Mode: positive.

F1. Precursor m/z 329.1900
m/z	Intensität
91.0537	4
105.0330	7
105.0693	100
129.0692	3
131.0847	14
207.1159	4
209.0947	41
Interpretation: Ion C24H25O+, likely [M+H]+ of C24H24O; structure open. Retention time: 20.4 min.
Ranked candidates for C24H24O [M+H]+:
  CC(CC(CC(=O)c1ccccc1)c1ccccc1)c1ccccc1 (in silico), p=15%
  other, p=85%
Peak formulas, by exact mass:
  209.0947 C15H13O+
  131.0847 C10H11+
  105.0693 C8H9+
  105.0330 C7H5O+

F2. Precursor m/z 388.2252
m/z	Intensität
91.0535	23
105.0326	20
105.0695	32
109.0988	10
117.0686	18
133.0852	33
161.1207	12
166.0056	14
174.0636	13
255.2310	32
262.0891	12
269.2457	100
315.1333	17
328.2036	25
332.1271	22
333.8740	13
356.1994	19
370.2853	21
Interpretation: Losses from the precursor: CH4O to 356.1994, C2H4O2 to 328.2036. Low-mass fragments fit 133.0852 C6H13O3+, 117.0686 C9H9+, 105.0695 C8H9+, 91.0535 C7H7+. Commonly read as 133.0852 (polyethylene glycol unit), 91.0535 (benzyl or tropylium), though other structures fit. Retention time: 20.6 min.

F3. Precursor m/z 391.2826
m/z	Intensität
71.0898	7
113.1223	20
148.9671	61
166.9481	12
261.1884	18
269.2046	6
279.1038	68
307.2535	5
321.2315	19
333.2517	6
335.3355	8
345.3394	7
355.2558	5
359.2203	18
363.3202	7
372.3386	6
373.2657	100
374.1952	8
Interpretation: Best ion formula, uncertain: C24H39O4+. Much of the strong signal is not assigned to this ion. Retention time: 20.7 min.

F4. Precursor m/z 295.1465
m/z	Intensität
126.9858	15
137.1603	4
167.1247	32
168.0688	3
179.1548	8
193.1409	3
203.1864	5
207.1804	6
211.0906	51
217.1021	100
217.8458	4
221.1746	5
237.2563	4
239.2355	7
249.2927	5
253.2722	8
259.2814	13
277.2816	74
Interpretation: Best ion formula, uncertain: C23H19+. A better scan would help confirm this. Much of the strong signal is not assigned to this ion. Retention time: 20.7 min.

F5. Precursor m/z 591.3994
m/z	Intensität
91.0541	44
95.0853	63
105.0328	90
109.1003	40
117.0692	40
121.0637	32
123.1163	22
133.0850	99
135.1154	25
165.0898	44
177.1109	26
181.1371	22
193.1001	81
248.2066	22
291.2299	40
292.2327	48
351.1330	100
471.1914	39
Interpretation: Low-mass fragments fit 135.1154 C10H15+, 123.1163 C9H15+, 117.0692 C9H9+, 109.1003 C8H13+, 95.0853 C7H11+, 91.0541 C7H7+. Commonly read as 91.0541 (benzyl or tropylium), though other structures fit. Retention time: 20.7 min.

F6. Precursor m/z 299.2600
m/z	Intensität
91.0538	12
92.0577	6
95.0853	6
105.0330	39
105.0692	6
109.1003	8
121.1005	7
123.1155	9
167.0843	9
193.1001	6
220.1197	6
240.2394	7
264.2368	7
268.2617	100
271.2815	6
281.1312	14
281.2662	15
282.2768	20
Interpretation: Low-mass fragments fit 95.0853 C7H11+, 91.0538 C7H7+. Retention time: 20.7 min.

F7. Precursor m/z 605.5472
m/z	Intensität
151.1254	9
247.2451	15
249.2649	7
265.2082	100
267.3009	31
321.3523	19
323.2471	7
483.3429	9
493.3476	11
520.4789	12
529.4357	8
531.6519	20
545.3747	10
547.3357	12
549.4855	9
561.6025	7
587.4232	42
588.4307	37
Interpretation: The ion is C39H73O4+. A better scan would help confirm this. Retention time: 20.8 min.

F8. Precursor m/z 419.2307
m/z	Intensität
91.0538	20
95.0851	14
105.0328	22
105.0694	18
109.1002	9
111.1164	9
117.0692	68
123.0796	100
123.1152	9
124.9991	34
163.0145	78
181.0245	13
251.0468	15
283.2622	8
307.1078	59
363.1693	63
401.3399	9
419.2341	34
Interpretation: Losses from the precursor: C4H8 to 363.1693. Low-mass fragments fit 123.1152 C9H15+, 117.0692 C9H9+, 111.1164 C8H15+, 109.1002 C8H13+, 105.0694 C8H9+, 95.0851 C7H11+, 91.0538 C7H7+. Commonly read as 91.0538 (benzyl or tropylium), though other structures fit. Retention time: 20.9 min.

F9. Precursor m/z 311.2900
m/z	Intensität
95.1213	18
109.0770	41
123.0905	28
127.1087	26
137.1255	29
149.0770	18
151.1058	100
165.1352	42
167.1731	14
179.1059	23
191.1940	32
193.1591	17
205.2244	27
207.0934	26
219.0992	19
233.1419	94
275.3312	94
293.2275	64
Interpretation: Not annotated. Retention time: 21.0 min.

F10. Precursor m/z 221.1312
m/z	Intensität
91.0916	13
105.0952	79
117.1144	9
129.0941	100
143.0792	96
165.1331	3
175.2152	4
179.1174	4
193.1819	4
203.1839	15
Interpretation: The ion is C17H17+. A better scan would help confirm this. Much of the strong signal is not assigned to this ion. Retention time: 21.0 min.

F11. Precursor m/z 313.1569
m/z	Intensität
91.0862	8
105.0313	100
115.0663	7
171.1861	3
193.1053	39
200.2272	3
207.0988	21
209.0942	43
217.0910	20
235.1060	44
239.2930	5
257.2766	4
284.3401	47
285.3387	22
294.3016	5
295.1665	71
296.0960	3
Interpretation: The ion is C23H21O+. A better scan would help confirm this. Much of the strong signal is not assigned to this ion. Retention time: 21.0 min.

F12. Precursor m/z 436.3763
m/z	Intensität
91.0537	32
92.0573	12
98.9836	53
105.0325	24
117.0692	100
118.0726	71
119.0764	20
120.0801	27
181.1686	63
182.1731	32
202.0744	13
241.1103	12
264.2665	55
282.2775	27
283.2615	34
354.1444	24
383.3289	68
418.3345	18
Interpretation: Best ion formula, uncertain: C27H50NO3+. A better scan would help confirm this. Retention time: 21.1 min.
Peak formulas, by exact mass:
  383.3289 C27H43O+
  283.2615 C18H35O2+
  282.2775 C18H36NO+
  264.2665 C18H34N+
  117.0692 C9H9+
  105.0325 C7H5O+
  91.0537 C7H7+

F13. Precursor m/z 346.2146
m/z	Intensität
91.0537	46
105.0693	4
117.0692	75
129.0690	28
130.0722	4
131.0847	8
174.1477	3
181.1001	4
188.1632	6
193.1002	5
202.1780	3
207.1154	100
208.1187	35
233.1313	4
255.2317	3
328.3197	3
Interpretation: Best ion formula, uncertain: C24H28NO+. Retention time: 21.2 min.
Peak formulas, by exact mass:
  233.1313 C18H17+
  207.1154 C16H15+
  193.1002 C15H13+
  181.1001 C14H13+
  131.0847 C10H11+
  129.0690 C10H9+
  117.0692 C9H9+
  91.0537 C7H7+

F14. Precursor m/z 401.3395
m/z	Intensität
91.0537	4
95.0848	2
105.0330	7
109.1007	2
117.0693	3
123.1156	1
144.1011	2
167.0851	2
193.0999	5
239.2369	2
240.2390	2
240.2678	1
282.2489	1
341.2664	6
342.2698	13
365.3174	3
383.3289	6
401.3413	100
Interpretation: Ion C27H45O2+, likely [M+H]+ of C27H44O2; structure open. Retention time: 21.3 min.
Ranked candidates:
  alfacalcidol, C=C1C(=CC=C2CCCC3(C)C2CCC3C(C)CCCC(C)C)CC(O)CC1O as [M+H]+, p=33%
  cholesta-5,7-dien-3beta,24S-diol, CC(C)C(O)CCC(C)C1CCC2C3=CC=C4CC(O)CCC4(C)C3CCC21C as [M+H]+, p=8%
  cholesta-5,7-dien-3beta,25-diol, CC(CCCC(C)(C)O)C1CCC2C3=CC=C4CC(O)CCC4(C)C3CCC21C as [M+H]+, p=7%
  7alpha,25-dihydroxycholesterol, CC(CCCC(C)(C)O)C1CCC2C3C(O)C=C4CC(O)CCC4(C)C3CCC12C as [M+H-H2O]+, p=3%
  Cholesta-5,7-diene-1,3-diol, CC(C)CCCC(C)C1CCC2C3=CC=C4CC(O)CC(O)C4(C)C3CCC21C as [M+H]+, p=3%
  other, p=46%
Peak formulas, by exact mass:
  401.3413 C27H45O2+ (precursor)
  383.3289 C27H43O+
  365.3174 C27H41+
  239.2369 C16H31O+
  167.0851 C13H11+
  123.1156 C9H15+
  117.0693 C9H9+
  109.1007 C8H13+
  105.0330 C7H5O+
  95.0848 C7H11+
  91.0537 C7H7+

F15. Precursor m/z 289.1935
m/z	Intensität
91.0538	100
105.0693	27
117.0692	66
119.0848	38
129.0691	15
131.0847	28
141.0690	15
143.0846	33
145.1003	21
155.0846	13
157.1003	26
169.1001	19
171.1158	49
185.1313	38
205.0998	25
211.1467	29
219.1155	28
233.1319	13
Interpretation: Candidate ion formulas, none certain: C22H25+ (score 0.85, explains 100%). Under C22H25+: main product ions: 233.1319 C18H17+, 219.1155 C17H15+, 211.1467 C16H19+, 205.0998 C16H13+, 185.1313 C14H17+, 171.1158 C13H15+, 169.1001 C13H13+, 157.1003 C12H13+, 155.0846 C12H11+, 145.1003 C11H13+, 143.0846 C11H11+, 141.0690 C11H9+, 131.0847 C10H11+, 129.0691 C10H9+, 119.0848 C9H11+, 117.0692 C9H9+, 105.0693 C8H9+, 91.0538 C7H7+. Losses from the precursor: C4H8 to 233.1319, C6H6 to 211.1467. Retention time: 21.3 min.

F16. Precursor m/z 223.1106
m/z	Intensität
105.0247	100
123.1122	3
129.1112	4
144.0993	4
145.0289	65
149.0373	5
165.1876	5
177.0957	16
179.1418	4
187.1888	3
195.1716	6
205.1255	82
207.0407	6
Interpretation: The ion is C16H15O+. A better scan would help confirm this. Much of the strong signal is not assigned to this ion. Retention time: 21.3 min.

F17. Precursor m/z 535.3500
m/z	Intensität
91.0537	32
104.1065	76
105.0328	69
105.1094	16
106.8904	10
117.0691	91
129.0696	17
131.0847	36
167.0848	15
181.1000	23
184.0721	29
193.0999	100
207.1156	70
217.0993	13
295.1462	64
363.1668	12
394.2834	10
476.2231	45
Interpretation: Candidate ion formulas, none certain: C33H47N2O4+ (score 0.14, explains 78%). Low-mass fragments fit 131.0847 C10H11+, 129.0696 C10H9+, 117.0691 C9H9+, 104.1065 C5H14NO+, 91.0537 C7H7+. Commonly read as 104.1065 (choline), 91.0537 (benzyl or tropylium), though other structures fit. Retention time: 21.4 min.

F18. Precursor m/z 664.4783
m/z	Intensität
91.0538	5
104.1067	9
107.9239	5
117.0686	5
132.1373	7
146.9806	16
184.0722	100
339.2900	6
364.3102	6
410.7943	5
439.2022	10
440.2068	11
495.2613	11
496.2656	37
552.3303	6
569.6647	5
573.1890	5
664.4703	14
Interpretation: Low-mass fragments fit 132.1373 C7H18NO+, 104.1067 C5H14NO+, 91.0538 C7H7+. Retention time: 21.4 min.

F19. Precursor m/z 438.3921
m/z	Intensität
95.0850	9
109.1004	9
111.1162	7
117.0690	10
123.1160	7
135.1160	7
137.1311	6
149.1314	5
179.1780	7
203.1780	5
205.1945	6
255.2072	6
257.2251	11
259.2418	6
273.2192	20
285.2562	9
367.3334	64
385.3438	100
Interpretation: Ion C27H52NO3+, likely [M+NH4]+ of C27H48O3; structure open. Class: Steroids and steroid derivatives. Retention time: 21.5 min.
Ranked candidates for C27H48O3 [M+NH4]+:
  Cholestane-3,5,6-triol, CC(C)CCCC(C)C1CCC2C3CC(O)C4(O)CC(O)CCC4(C)C3CCC12C, p=7%
  5beta-Cholestane-3beta,7alpha,25-triol, CC(CCCC(C)(C)O)C1CCC2C3C(O)CC4CC(O)CCC4(C)C3CCC12C, p=4%
  5beta-cholestane-3alpha,7alpha,12alpha-triol, CC(C)CCCC(C)C1CCC2C3C(O)CC4CC(O)CCC4(C)C3CC(O)C12C, p=4%
  other, p=85%
Peak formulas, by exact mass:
  385.3438 C27H45O+
  367.3334 C27H43+
  205.1945 C15H25+
  203.1780 C15H23+
  179.1780 C13H23+
  149.1314 C11H17+
  137.1311 C10H17+
  135.1160 C10H15+
  123.1160 C9H15+
  117.0690 C9H9+
  111.1162 C8H15+
  109.1004 C8H13+
  95.0850 C7H11+

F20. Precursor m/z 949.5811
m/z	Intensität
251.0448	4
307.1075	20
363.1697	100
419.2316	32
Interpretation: Best ion formula, uncertain: C56H87O8P2+. Retention time: 21.5 min.
Ranked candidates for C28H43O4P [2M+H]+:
  bis(2,4-ditert-butylphenyl) hydrogen phosphate, CC(C)(C)c1ccc(OP(=O)(O)Oc2ccc(C(C)(C)C)cc2C(C)(C)C)c(C(C)(C)C)c1, p=30%
  bis(2,6-ditert-butylphenyl) hydrogen phosphate, CC(C)(C)c1cccc(C(C)(C)C)c1OP(=O)(O)Oc1c(C(C)(C)C)cccc1C(C)(C)C, p=6%
  bis(2,3-ditert-butylphenyl) hydrogen phosphate, CC(C)(C)c1cccc(OP(=O)(O)Oc2cccc(C(C)(C)C)c2C(C)(C)C)c1C(C)(C)C, p=3%
  other, p=61%
Peak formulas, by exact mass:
  363.1697 C20H28O4P+
  307.1075 C16H20O4P+

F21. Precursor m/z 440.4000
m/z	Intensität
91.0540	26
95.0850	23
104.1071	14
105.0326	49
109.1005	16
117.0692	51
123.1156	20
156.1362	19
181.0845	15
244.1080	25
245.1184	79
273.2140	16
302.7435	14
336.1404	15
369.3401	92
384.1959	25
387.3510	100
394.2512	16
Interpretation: Low-mass fragments fit 123.1156 C9H15+, 117.0692 C9H9+, 109.1005 C8H13+, 104.1071 C5H14NO+, 95.0850 C7H11+, 91.0540 C7H7+. Commonly read as 91.0540 (benzyl or tropylium), though other structures fit. Retention time: 21.7 min.

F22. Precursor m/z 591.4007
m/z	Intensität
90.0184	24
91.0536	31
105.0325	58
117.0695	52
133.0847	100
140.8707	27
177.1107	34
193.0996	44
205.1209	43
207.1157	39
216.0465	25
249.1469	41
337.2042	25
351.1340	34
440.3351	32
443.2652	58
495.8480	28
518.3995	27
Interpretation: Low-mass fragments fit 117.0695 C9H9+, 91.0536 C7H7+. Commonly read as 91.0536 (benzyl or tropylium), though other structures fit. Retention time: 21.8 min.

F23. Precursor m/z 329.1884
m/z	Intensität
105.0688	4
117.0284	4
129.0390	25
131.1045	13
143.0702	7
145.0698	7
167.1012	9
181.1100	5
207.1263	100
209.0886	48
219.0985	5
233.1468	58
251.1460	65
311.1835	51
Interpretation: The ion is C24H25O+. A better scan would help confirm this. Much of the strong signal is not assigned to this ion. Retention time: 21.8 min.

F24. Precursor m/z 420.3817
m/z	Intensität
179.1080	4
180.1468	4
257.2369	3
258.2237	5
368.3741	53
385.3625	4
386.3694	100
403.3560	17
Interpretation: Best ion formula, uncertain: C27H50NO2+. Much of the strong signal is not assigned to this ion. Retention time: 21.9 min.

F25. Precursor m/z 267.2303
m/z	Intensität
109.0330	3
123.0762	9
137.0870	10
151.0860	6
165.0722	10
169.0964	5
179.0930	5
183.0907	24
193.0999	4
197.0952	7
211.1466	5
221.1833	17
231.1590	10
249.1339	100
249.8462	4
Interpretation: The ion is C17H31O2+. A better scan would help confirm this. Much of the strong signal is not assigned to this ion. Retention time: 22.0 min.

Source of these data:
Organism: Homo sapiens
MS platform: LTQ Orbitrap Velos
Study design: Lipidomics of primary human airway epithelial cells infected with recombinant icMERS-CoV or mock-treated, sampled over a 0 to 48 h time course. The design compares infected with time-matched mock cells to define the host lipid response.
Sample: extract: MPLEx chloroform/methanol, lipid phase; treatment: icMERS-CoV infection; material: primary human airway epithelial cells; time: 48 h; method: lipidomics, positive mode, LC-MS/MS, LTQ Orbitrap Velos
Title: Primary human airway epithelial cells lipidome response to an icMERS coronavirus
